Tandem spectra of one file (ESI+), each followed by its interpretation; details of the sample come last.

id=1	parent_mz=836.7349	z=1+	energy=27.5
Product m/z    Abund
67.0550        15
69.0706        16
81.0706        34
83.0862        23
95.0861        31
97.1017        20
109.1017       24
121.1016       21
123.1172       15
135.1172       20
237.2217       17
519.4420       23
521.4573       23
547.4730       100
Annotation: C51H98NO7+; most likely C51H94O7 as [M+NH4]+. No structure assigned. tR 14.7 min.
Peak assignments: 547.4730: C35H63O4+; 521.4573: C33H61O4+; 519.4420: C33H59O4+; 237.2217: C16H29O+; 109.1017: C8H13+; 97.1017: C7H13+; 95.0861: C7H11+; 83.0862: C6H11+; 81.0706: C6H9+; 69.0706: C5H9+; 67.0550: C5H7+

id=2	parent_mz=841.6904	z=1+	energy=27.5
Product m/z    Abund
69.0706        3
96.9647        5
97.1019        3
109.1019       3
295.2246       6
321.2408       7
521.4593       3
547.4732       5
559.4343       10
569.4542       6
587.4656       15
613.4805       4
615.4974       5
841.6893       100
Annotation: Best ion formula, uncertain: C51H94NaO7+. tR 14.8 min.
Peak assignments: 841.6893: precursor; 615.4974: C37H68NaO5+; 587.4656: C35H64NaO5+; 559.4343: C33H60NaO5+; 521.4593: C33H61O4+; 321.2408: C18H34NaO3+; 109.1019: C8H13+; 97.1019: C7H13+; 69.0706: C5H9+

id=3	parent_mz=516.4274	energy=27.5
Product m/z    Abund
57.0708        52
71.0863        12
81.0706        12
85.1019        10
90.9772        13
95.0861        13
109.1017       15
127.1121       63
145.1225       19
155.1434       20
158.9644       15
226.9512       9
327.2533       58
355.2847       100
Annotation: The ion is C29H58NO6+. tR 14.8 min.
Peak assignments: 155.1434: C10H19O+; 145.1225: C8H17O2+; 127.1121: C8H15O+; 109.1017: C8H13+; 95.0861: C7H11+; 85.1019: C6H13+; 81.0706: C6H9+; 71.0863: C5H11+; 57.0708: C4H9+

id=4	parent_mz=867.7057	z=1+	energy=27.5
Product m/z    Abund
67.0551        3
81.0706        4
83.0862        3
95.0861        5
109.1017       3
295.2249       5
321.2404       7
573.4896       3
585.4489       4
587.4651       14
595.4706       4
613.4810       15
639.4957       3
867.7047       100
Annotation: The ion is C53H96NaO7+. This ion alone may not settle the call. tR 14.8 min.
Peak assignments: 867.7047: precursor; 595.4706: C37H64NaO4+; 321.2404: C18H34NaO3+; 295.2249: C16H32NaO3+; 109.1017: C8H13+; 95.0861: C7H11+; 83.0862: C6H11+; 81.0706: C6H9+; 67.0551: C5H7+

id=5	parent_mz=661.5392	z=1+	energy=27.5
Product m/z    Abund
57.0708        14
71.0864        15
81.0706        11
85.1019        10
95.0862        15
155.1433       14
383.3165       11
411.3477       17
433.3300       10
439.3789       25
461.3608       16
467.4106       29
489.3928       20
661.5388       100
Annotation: C39H74NaO6+; most likely C39H74O6 as [M+Na]+. No structure assigned. tR 14.9 min.
Peak assignments: 661.5388: precursor; 489.3928: C29H54NaO4+; 461.3608: C27H50NaO4+; 433.3300: C25H46NaO4+; 383.3165: C23H43O4+; 155.1433: C10H19O+; 95.0862: C7H11+; 85.1019: C6H13+; 81.0706: C6H9+; 71.0864: C5H11+; 57.0708: C4H9+

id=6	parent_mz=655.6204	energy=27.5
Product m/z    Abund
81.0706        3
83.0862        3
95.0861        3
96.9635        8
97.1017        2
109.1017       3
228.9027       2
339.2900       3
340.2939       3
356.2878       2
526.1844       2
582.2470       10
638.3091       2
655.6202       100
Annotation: Fragments with one fitting formula: 109.1017 C8H13+, 97.1017 C7H13+, 95.0861 C7H11+, 83.0862 C6H11+, 81.0706 C6H9+. tR 15.0 min.

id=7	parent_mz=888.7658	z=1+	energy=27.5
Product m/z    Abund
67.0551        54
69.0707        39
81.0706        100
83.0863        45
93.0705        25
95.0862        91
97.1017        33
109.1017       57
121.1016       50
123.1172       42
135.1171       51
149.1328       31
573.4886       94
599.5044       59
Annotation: Best ion formula, uncertain: C55H102NO7+. tR 15.0 min.
Peak assignments: 599.5044: C39H67O4+; 573.4886: C37H65O4+; 109.1017: C8H13+; 97.1017: C7H13+; 95.0862: C7H11+; 93.0705: C7H9+; 83.0863: C6H11+; 81.0706: C6H9+; 69.0707: C5H9+; 67.0551: C5H7+

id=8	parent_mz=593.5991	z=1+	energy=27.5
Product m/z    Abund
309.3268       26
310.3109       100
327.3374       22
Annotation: Likely CCCCCCCCCCCCCCCCCC(=O)NCCNC(=O)CCCCCCCCCCCCCCCCC or a close isomer (C38H76N2O2, [M+H]+). tR 15.0 min.
Peak assignments: 310.3109: C20H40NO+; 309.3268: C20H41N2+
Structure candidates for C38H76N2O2 [M+H]+, most likely first: CCCCCCCCCCCCCCCCCC(=O)NCCNC(=O)CCCCCCCCCCCCCCCCC (0.75); not listed (0.25)

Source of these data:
Sample origin: Homo sapiens
Instrument: Thermo Q Exactive Orbitrap
Preparation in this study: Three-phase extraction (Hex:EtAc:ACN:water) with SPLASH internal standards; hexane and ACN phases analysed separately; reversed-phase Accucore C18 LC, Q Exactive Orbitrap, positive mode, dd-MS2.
Extract: hexane phase (neutral lipids)
Material: adipose tissue
Clinical group: healthy
Run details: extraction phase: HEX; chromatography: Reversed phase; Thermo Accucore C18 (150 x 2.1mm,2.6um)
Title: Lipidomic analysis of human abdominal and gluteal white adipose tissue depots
